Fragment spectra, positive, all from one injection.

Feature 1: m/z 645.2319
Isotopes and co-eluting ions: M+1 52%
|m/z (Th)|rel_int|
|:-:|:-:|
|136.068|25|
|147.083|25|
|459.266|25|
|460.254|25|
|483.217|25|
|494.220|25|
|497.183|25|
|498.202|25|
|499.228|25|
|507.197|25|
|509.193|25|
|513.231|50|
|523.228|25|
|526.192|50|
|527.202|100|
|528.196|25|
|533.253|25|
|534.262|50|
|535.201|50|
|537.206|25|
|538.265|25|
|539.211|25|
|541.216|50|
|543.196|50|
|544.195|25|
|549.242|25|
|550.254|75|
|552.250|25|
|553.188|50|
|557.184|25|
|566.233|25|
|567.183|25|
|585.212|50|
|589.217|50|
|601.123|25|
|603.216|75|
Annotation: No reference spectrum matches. Candidate ion formulas, none certain: C40H34N2NaO5+ (92% of fragment height). Retention time: 1.5 min.

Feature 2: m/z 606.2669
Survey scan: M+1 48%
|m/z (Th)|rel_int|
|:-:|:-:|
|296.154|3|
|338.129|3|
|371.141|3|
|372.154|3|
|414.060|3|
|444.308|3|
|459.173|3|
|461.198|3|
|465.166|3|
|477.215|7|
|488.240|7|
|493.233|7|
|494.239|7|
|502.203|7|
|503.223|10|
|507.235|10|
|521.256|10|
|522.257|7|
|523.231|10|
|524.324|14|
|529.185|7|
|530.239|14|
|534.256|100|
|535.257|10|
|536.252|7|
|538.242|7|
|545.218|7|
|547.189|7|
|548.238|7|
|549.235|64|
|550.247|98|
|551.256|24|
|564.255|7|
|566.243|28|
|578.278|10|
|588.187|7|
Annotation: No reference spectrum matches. Candidate ion formulas, none certain: C27H45NO12P+ (92% of fragment height). Precursor loses CO to 578.278. Retention time: 1.5 min.

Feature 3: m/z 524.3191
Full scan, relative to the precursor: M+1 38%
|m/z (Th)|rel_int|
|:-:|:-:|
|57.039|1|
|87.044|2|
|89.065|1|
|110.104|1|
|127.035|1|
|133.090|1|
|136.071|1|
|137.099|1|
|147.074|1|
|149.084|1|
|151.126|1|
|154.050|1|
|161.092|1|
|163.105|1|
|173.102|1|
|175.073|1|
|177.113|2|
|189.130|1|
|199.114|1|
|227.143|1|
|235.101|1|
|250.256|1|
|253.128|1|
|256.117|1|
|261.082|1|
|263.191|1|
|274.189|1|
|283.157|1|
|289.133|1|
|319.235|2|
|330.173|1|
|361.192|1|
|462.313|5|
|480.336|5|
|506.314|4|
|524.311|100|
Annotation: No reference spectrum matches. Candidate ion formulas, none certain: C28H46NO8+ (79% of fragment height). Precursor loses H2O to 506.314, CO2 to 480.336. Small ions: 161.092 C6H13N2O3+, 151.126 C9H15N2+, 87.044 C4H7O2+. Retention time: 1.5 min.

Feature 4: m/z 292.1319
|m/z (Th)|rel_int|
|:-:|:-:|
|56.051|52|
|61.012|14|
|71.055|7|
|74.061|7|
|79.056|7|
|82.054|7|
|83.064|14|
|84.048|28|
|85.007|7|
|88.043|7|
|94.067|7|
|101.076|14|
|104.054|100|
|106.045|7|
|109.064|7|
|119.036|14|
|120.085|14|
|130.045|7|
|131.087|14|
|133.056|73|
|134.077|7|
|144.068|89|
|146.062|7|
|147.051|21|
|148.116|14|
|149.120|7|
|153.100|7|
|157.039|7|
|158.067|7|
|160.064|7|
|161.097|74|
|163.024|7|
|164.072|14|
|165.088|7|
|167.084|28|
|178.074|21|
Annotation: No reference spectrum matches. Candidate ion formulas, none certain: C11H22N3O4S+ (83% of fragment height). Small ions: 131.087 C10H11+, 94.067 C6H8N+, 79.056 C6H7+, 74.061 C3H8NO+, 56.051 C3H6N+. Retention time: 1.5 min.

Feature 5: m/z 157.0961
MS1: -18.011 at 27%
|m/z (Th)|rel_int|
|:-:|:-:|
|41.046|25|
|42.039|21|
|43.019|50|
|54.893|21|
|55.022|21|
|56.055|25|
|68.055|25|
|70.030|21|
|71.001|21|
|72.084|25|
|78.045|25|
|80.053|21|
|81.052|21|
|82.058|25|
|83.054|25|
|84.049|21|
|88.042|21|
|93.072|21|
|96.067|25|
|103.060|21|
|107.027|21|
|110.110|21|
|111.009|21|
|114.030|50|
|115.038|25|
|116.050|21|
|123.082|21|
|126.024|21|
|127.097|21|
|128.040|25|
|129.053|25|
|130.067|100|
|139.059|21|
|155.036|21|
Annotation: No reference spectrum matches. No formula scored well. Small ions: 43.019 C2H3O+. Retention time: 1.5 min.

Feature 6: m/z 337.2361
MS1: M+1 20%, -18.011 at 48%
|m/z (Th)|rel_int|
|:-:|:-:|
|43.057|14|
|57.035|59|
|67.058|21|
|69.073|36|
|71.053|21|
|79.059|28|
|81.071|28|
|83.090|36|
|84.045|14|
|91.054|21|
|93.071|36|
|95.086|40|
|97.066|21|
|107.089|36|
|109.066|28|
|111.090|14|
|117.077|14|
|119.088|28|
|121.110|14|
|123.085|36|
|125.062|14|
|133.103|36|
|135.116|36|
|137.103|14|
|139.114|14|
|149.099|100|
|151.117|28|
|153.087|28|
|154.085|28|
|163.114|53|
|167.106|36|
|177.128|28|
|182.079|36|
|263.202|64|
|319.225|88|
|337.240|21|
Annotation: Ion formula C20H33O4+; adduct and structure open. Retention time: 1.5 min.

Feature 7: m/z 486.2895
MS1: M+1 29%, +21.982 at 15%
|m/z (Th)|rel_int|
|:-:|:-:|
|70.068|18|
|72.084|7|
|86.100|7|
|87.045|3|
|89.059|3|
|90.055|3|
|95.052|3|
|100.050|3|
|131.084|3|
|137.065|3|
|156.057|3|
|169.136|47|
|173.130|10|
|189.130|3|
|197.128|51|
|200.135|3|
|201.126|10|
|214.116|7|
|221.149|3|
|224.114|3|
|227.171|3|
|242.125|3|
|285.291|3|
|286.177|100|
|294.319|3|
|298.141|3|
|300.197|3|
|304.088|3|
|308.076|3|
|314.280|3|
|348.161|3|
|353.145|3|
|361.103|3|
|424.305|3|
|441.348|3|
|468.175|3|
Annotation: Tentative composition C22H40N5O7+. This scan alone may not settle the call. (p = 0.73). Retention time: 1.5 min.
Annotated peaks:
- 169.136: C9H17N2O+
- 173.130: C8H17N2O2+
- 201.126: C9H17N2O3+
- 286.177: C13H24N3O4+

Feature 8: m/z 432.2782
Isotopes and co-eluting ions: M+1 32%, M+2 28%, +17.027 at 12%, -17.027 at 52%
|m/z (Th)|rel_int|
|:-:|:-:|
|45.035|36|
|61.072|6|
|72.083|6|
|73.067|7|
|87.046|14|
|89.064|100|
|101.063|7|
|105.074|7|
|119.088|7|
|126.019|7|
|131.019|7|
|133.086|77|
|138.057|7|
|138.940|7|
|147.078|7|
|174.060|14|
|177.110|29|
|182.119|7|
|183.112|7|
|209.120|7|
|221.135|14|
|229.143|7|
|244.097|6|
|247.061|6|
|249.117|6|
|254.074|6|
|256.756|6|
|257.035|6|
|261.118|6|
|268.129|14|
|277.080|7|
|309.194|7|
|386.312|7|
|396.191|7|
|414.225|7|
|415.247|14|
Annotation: Tentative composition C18H42NO10+. The call may need more than this one scan. Retention time: 1.5 min.

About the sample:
Organism or sample type: Haliotis discus hannai
MS platform: ABI Sciex 5600 TripleTOF
Study design: Juvenile Pacific abalone were acclimated at 10 °C or 30 °C for 62 days, then exposed to acute 31 °C heat stress. Hepatopancreas metabolomes were compared before and after heat exposure to study metabolic adaptation to heat.
Run details: method: positive ion mode, HILIC; acclimation: 30 °C for 62 days; material: hepatopancreas; treatment: 31 °C acute heat for 3 hours; heat exposure: group H exposure to 31°C for 3hours
Data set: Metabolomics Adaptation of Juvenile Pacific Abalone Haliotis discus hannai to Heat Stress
